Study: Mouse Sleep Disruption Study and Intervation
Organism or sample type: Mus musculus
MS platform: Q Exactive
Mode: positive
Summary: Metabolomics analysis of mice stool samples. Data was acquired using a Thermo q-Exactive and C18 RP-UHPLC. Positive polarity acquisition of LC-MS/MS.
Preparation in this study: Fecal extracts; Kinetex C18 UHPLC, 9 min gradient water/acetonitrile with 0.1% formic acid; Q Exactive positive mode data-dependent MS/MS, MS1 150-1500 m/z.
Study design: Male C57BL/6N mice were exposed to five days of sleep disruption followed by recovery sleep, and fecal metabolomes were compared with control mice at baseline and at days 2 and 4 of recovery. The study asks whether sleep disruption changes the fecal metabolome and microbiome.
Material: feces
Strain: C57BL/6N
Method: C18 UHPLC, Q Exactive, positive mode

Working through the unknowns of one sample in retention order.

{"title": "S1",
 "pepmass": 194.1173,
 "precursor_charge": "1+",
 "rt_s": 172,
 "peak_list": [[58.0656,16,"C3H8N+"],[59.0496,5,"C3H7O+"],[79.0544,4,"C6H7+"],[81.0701,4,"C6H9+"],[89.0597,4],[93.0698,6,"C7H9+"],[107.0490,5,"C7H7O+ (loss of C4H9NO)"],[121.1009,6,"C9H13+ (loss of C2H3NO2)"],[133.1013,5,"C10H13+ (loss of CH3NO2)"],[135.0439,46,"C8H7O2+ (loss of C3H9N)"],[135.1167,6,"C10H15+ (loss of CHNO2)"],[136.0476,5],[145.0284,11],[163.0389,6],[171.0391,4],[177.0546,21],[185.0359,7],[194.1174,100,"C11H16NO2+ precursor"]]}
-> Tentative composition C11H16NO2+.
Chance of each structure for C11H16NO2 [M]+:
- 16% (4-carboxyphenyl)methyl-trimethylazanium, C[N+](C)(C)Cc1ccc(C(=O)O)cc1
- 84% none of these

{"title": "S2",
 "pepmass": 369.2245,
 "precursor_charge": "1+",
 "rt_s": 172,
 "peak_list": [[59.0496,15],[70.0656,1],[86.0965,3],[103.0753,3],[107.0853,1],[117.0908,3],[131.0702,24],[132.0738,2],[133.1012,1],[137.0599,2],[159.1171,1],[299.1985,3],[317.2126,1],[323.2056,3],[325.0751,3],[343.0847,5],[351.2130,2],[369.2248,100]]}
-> Small ions: 159.1171 C12H15+, 133.1012 C10H13+, 107.0853 C8H11+, 86.0965 C5H12N+, 70.0656 C4H8N+, 59.0496 C3H7O+.

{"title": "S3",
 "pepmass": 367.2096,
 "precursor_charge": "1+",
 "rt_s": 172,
 "peak_list": [[59.0496,28,"C3H7O+"],[86.0965,3],[103.0751,7,"C5H11O2+"],[117.0909,4,"C6H13O2+"],[131.0702,48,"C6H11O3+"],[257.1889,5,"C16H26NaO+"],[267.1744,4],[285.1843,18],[286.1877,3],[303.1943,11,"C17H28NaO3+ (loss of CH2O2 + H2O)"],[304.1966,4],[323.2065,7],[331.1886,8],[349.1985,6,"C18H30NaO5+ (loss of H2O)"],[367.2089,100,"C18H32NaO6+ precursor"]]}
-> Ion C18H32NaO6+, likely [M+Na]+ of C18H32O6; structure open. Another ion of the same compound would help confirm this.

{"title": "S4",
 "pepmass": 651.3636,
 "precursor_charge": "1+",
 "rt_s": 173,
 "peak_list": [[70.0653,56,"C4H8N+"],[72.0810,32,"C4H10N+"],[86.0964,100,"C5H12N+"],[116.0705,55,"C5H10NO2+"],[120.0804,23,"C8H10N+"],[137.0595,12,"C8H9O2+"],[198.0907,11,"C13H12NO+"],[229.1541,27,"C11H21N2O3+"],[264.1236,70,"C14H18NO4+"],[273.1598,12,"C16H21N2O2+"],[282.1336,52,"C14H20NO5+"],[311.1737,24,"C19H23N2O2+"],[341.1866,40,"C20H25N2O3+"],[359.1953,30,"C20H27N2O4+"],[369.1813,11,"C21H25N2O4+"],[387.1926,10,"C21H27N2O5+"],[395.2142,12,"C15H31N4O8+"],[405.2024,12,"C21H29N2O6+"]]}
-> Ion C32H51N4O10+, likely [M+H]+ of C32H50N4O10; structure open. This scan alone may not settle the call.

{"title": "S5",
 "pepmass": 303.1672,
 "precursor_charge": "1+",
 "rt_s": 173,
 "peak_list": [[81.0699,8,"C6H9+"],[95.0853,4,"C7H11+"],[109.1010,5,"C8H13+"],[119.0855,5,"C9H11+"],[124.0756,21,"C7H10NO+"],[130.0498,8,"C5H8NO3+"],[135.1168,4,"C10H15+"],[137.0594,5,"C8H9O2+"],[138.0912,4,"C8H12NO+"],[156.0657,5,"C7H10NO3+"],[180.1018,100,"C10H14NO2+"],[181.1050,11],[187.1117,13,"C13H15O+"],[201.1278,11,"C14H17O+"],[229.1215,16,"C15H17O2+ (loss of C2H6N2O)"],[303.1681,5,"C17H23N2O3+ precursor"]]}
-> Tentative composition C17H23N2O3+.

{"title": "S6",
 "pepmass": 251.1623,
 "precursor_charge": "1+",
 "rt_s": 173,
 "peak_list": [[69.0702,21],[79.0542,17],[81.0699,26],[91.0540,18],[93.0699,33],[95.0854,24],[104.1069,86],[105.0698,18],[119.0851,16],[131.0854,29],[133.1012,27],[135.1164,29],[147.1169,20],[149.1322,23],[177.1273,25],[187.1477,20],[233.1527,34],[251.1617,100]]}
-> Precursor loses H2O to 233.1527. Small ions: 149.1322 C11H17+, 147.1169 C11H15+, 135.1164 C10H15+, 133.1012 C10H13+, 131.0854 C10H11+, 119.0851 C9H11+, 105.0698 C8H9+, 104.1069 C5H14NO+, 95.0854 C7H11+, 93.0699 C7H9+, 91.0540 C7H7+, 81.0699 C6H9+, 79.0542 C6H7+, 69.0702 C5H9+.

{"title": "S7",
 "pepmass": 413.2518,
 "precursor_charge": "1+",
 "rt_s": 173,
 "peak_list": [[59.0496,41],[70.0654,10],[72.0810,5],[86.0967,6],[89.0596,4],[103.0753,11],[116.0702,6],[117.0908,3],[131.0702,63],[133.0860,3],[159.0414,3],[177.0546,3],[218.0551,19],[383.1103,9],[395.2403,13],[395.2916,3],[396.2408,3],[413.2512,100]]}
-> Precursor loses H2O to 395.2403. Small ions: 133.0860 C6H13O3+, 116.0702 C5H10NO2+, 89.0596 C4H9O2+, 86.0967 C5H12N+, 72.0810 C4H10N+, 70.0654 C4H8N+, 59.0496 C3H7O+.

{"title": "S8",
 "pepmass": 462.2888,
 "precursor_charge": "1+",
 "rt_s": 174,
 "peak_list": [[56.0500,10,"C3H6N+"],[97.1011,4,"C7H13+"],[102.0550,6,"C4H8NO2+"],[104.0528,44,"C4H10NS+"],[125.0962,6,"C8H13O+"],[133.0317,44,"C5H9O2S+"],[150.0584,100,"C5H12NO2S+"],[151.0620,7],[189.1121,5,"C9H17O4+"]]}
-> Tentative composition C23H44NO6S+.

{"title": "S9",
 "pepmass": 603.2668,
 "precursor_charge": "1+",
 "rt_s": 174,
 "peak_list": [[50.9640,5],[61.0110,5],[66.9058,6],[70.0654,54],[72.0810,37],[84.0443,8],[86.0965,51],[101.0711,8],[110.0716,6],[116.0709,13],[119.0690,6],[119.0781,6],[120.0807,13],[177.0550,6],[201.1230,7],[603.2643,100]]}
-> Small ions: 120.0807 C8H10N+, 116.0709 C5H10NO2+, 101.0711 C4H9N2O+, 86.0965 C5H12N+, 84.0443 C4H6NO+, 72.0810 C4H10N+, 70.0654 C4H8N+.

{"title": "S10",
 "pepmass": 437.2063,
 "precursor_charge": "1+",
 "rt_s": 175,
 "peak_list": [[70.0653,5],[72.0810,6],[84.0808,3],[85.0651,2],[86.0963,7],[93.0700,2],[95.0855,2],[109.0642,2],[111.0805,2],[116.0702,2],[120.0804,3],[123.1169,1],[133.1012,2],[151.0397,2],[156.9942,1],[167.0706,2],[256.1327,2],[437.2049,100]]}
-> Small ions: 133.1012 C10H13+, 123.1169 C9H15+, 120.0804 C8H10N+, 116.0702 C5H10NO2+, 111.0805 C7H11O+, 95.0855 C7H11+, 93.0700 C7H9+, 86.0963 C5H12N+, 85.0651 C5H9O+, 84.0808 C5H10N+, 72.0810 C4H10N+, 70.0653 C4H8N+. Candidate ion formulas, none certain: C25H29N2O5+ (score 0.48, explains 92%).

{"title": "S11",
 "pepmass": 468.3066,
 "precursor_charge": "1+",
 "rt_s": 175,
 "peak_list": [[70.0655,7,"C4H8N+"],[84.0809,10,"C5H10N+"],[86.0964,7,"C5H12N+"],[89.0597,5],[109.1011,4,"C8H13+"],[110.0712,55,"C5H8N3+"],[116.0706,5,"C5H10NO2+"],[156.0768,100,"C6H10N3O2+"],[157.0800,8],[344.1729,26],[468.3073,15,"C24H42N3O6+ precursor"]]}
-> Ion C24H42N3O6+, likely [M+H]+ of C24H41N3O6; structure open. Likely class: Carboxylic acids and derivatives. This scan alone may not settle the call.

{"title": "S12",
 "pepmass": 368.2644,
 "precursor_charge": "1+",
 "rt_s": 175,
 "peak_list": [[59.0496,59,"C3H7O+"],[103.0753,13,"C5H11O2+"],[117.0908,6,"C6H13O2+"],[131.0702,100,"C6H11O3+"],[132.0736,6],[189.1121,6,"C9H17O4+"],[323.2063,10,"C15H31O7+ (loss of C2H7N)"]]}
-> Ion C17H38NO7+, likely [M+NH4]+ of C17H34O7; structure open. Likely class: Organooxygen compounds. This scan alone may not settle the call.

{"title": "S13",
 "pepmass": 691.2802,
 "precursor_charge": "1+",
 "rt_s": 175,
 "peak_list": [[70.0654,29,"C4H8N+"],[72.0812,14,"C4H10N+"],[84.0443,9,"C4H6NO+"],[84.0805,6,"C5H10N+"],[86.0965,37,"C5H12N+"],[120.0804,11,"C8H10N+"],[133.0031,6],[176.2134,6],[258.1102,9,"C13H17NNaO3+"],[463.1842,11],[465.1971,10],[559.1100,6],[560.9671,7],[691.2815,100,"C35H44N2NaO11+ precursor"]]}
-> Tentative composition C35H44N2NaO11+. Another ion of the same compound would help confirm this.

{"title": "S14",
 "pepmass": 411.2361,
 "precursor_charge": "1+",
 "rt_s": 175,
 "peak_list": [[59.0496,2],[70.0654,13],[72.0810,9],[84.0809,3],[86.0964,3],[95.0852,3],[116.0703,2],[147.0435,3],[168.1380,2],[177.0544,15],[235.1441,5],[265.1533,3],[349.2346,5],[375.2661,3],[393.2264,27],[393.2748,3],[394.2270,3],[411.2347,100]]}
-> Precursor loses H2O to 393.2264. Small ions: 116.0703 C5H10NO2+, 95.0852 C7H11+, 86.0964 C5H12N+, 84.0809 C5H10N+, 72.0810 C4H10N+, 70.0654 C4H8N+, 59.0496 C3H7O+. Candidate ion formulas, none certain: C21H32N4NaO3+ (score 0.11, explains 88%).

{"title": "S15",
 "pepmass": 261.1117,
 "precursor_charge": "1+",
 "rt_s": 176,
 "peak_list": [[111.0439,19,"C6H7O2+"],[113.0597,100,"C6H9O2+"],[131.0491,17,"C9H7O+"],[163.1117,24,"C11H15O+ (loss of C4H2O3)"],[166.0776,32,"C13H10+•"],[173.0598,18,"C11H9O2+ (loss of C4H8O2)"],[175.0391,44,"C10H7O3+ (loss of C5H10O)"],[177.0545,17,"C10H9O3+ (loss of C5H8O)"],[181.1007,29,"C14H13+ (loss of CH4O4)"],[181.1218,35],[191.1065,41,"C12H15O2+ (loss of C3H2O2)"],[199.1118,32,"C14H15O+ (loss of CH2O3)"],[205.0496,23,"C11H9O4+ (loss of C4H8)"],[216.1017,30],[225.0913,19,"C15H13O2+ (loss of 2 H2O)"],[227.1279,72],[243.1014,79,"C15H15O3+ (loss of H2O)"],[261.1111,62,"C15H17O4+ precursor"]]}
-> Ion C15H17O4+, likely [M+H]+ of C15H16O4; structure open.

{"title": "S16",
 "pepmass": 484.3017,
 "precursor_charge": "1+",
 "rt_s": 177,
 "peak_list": [[70.0655,5,"C4H8N+"],[84.0808,5,"C5H10N+"],[86.0964,6,"C5H12N+"],[95.0603,6,"C5H7N2+"],[109.1010,2,"C8H13+"],[110.0712,43,"C5H8N3+"],[112.0867,5,"C5H10N3+"],[116.0704,2,"C5H10NO2+"],[139.1115,2,"C9H15O+"],[140.0680,20],[156.0768,30,"C6H10N3O2+"],[383.2233,4],[420.2843,11,"C23H38N3O4+ (loss of CH2O2 + H2O)"],[438.2966,15,"C23H40N3O5+ (loss of CH2O2)"],[439.2936,2],[466.2906,20,"C24H40N3O6+ (loss of H2O)"],[467.2930,6],[484.3014,100,"C24H42N3O7+ precursor"]]}
-> Tentative composition C24H42N3O7+. Another ion of the same compound would help confirm this.

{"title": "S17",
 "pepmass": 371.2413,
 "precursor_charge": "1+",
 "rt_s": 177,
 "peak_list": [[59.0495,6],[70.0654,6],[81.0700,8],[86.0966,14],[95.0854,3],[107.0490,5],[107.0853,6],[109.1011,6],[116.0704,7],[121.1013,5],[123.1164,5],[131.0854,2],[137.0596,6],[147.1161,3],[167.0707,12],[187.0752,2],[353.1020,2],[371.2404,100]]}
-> Small ions: 147.1161 C11H15+, 131.0854 C10H11+, 123.1164 C9H15+, 121.1013 C9H13+, 116.0704 C5H10NO2+, 109.1011 C8H13+, 107.0853 C8H11+, 95.0854 C7H11+, 86.0966 C5H12N+, 81.0700 C6H9+, 70.0654 C4H8N+, 59.0495 C3H7O+.

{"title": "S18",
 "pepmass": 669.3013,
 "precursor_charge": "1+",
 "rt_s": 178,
 "peak_list": [[70.0654,6,"C4H8N+"],[72.0810,5,"C4H10N+"],[86.0964,6,"C5H12N+"],[137.0595,4,"C8H9O2+"],[145.0284,31,"C9H5O2+"],[149.0596,9,"C9H9O2+"],[167.0706,4,"C9H11O3+"],[177.0545,100,"C10H9O3+"],[178.0581,10],[179.0702,4,"C10H11O3+"],[181.0854,7,"C10H13O3+"],[191.0693,5,"C11H11O3+"],[201.0544,14,"C12H9O3+"],[209.0806,32,"C11H13O4+"],[210.0869,6],[265.1538,9,"C14H21N2O3+"],[267.1704,7,"C14H23N2O3+"],[355.1206,6]]}
-> Tentative composition C35H45N2O11+.

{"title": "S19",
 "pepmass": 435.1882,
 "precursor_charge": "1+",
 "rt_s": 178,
 "peak_list": [[70.0653,5,"C4H8N+"],[72.0810,2,"C4H10N+"],[81.0698,5,"C6H9+"],[86.0965,7,"C5H12N+"],[90.9768,2],[105.0697,2,"C8H9+"],[116.0703,2,"C5H10NO2+"],[120.0802,2,"C8H10N+"],[145.1009,2,"C11H13+"],[149.0600,8,"C9H9O2+"],[167.0702,3,"C9H11O3+"],[177.0546,7,"C10H9O3+"],[181.0494,2,"C9H9O4+"],[181.0854,3,"C10H13O3+"],[209.0806,9,"C11H13O4+"],[225.0766,2,"C11H13O5+"],[319.2239,2],[435.1888,100,"C23H28N2NaO5+ precursor"]]}
-> Ion C23H28N2NaO5+, likely [M+Na]+ of C23H28N2O5; structure open. Likely class: Cinnamic acids and derivatives. Another ion of the same compound would help confirm this.

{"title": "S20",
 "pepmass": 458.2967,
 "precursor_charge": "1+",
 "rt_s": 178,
 "peak_list": [[59.0496,66,"C3H7O+"],[84.0809,5],[86.0965,19],[89.0597,14,"C4H9O2+"],[103.0754,16,"C5H11O2+"],[116.0706,6],[121.0647,5,"C8H9O+"],[130.0860,4],[131.0702,100,"C6H11O3+"],[132.0735,6],[133.0855,5,"C6H13O3+"],[137.0596,5,"C8H9O2+"],[177.0544,9,"C10H9O3+"],[177.1117,4,"C8H17O4+"],[195.1226,7,"C8H19O5+"],[232.0705,21],[234.0858,4],[281.1857,7]]}
-> Tentative composition C20H44NO10+.

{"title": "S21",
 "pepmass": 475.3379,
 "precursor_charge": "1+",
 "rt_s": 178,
 "peak_list": [[70.0655,28,"C4H8N+"],[84.0809,76,"C5H10N+"],[86.0965,23,"C5H12N+"],[116.0704,33,"C5H10NO2+"],[128.0700,26,"C6H10NO2+"],[130.0863,54,"C6H12NO2+"],[139.1120,28,"C9H15O+"],[147.1128,22,"C6H15N2O2+"],[185.1279,35,"C9H17N2O2+"],[189.1238,36,"C8H17N2O3+"],[211.1325,14,"C12H19O3+"],[271.2011,47,"C14H27N2O3+"],[293.2105,100],[294.2137,19],[311.2209,81,"C18H31O4+"],[312.2242,24],[343.2232,32,"C17H31N2O5+"],[475.3378,23,"C24H47N2O7+ precursor"]]}
-> Tentative composition C24H47N2O7+.

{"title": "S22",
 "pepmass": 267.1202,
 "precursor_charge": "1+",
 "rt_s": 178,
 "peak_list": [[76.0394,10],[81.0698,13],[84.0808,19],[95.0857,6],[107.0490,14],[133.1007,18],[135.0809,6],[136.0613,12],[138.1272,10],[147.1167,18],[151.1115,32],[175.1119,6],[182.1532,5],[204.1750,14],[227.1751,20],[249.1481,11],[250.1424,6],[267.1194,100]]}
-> Small ions: 95.0857 C7H11+, 84.0808 C5H10N+, 81.0698 C6H9+, 76.0394 C2H6NO2+.

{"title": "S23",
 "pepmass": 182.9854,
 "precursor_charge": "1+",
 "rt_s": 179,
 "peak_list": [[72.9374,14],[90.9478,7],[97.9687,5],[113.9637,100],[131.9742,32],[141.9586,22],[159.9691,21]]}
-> Reads as inorganic or metal-containing ion.

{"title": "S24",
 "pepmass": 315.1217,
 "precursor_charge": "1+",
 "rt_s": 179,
 "peak_list": [[107.0491,34,"C7H7O+"],[123.0439,12,"C7H7O2+"],[133.0647,7,"C9H9O+"],[149.0597,100,"C9H9O2+"],[150.0630,9],[161.0598,7,"C10H9O2+"],[279.1008,14,"C18H15O3+ (loss of 2 H2O)"],[297.1113,8,"C18H17O4+ (loss of H2O)"],[315.1223,6,"C18H19O5+ precursor"]]}
-> Ion C18H19O5+, likely [M+H]+ of C18H18O5; structure open. Likely class: Furanoid lignans.
Chance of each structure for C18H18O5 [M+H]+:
- 23% 4-Hydroxyenterolactone, O=C1OCC(Cc2cccc(O)c2)C1Cc1ccc(O)c(O)c1
- 20% 4'-Hydroxyenterolactone, O=C1OCC(Cc2ccc(O)c(O)c2)C1Cc1cccc(O)c1
- 6% 5-Hydroxyenterolactone, O=C1OCC(Cc2cccc(O)c2)C1Cc1cc(O)cc(O)c1
- 5% 2'-Hydroxyenterolactone, O=C1OCC(Cc2cccc(O)c2O)C1Cc1cccc(O)c1
- 46% none of these

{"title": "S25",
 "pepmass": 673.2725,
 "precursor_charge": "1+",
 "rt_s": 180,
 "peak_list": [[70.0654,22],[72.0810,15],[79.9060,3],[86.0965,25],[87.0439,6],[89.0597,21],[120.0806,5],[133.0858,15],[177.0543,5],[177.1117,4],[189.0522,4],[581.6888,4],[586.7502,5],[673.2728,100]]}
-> Small ions: 120.0806 C8H10N+, 89.0597 C4H9O2+, 87.0439 C4H7O2+, 86.0965 C5H12N+, 72.0810 C4H10N+, 70.0654 C4H8N+.
